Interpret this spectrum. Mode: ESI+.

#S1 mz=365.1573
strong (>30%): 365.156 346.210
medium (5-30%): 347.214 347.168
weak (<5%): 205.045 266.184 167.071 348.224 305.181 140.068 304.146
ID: Best ion formula, uncertain: C14H30KO8+. Another ion of the same compound would help confirm this. tR 1.7 min.

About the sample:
Source given for the study: built environment
Instrument: Q Exactive
Setting: office building
Material: cloth surface swab
Method: C18 positive ESI Q Exactive Plus
Surface location: couch_Rarmrest
Extract: 50% ethanol
Title: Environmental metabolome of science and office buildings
Tags: built environment
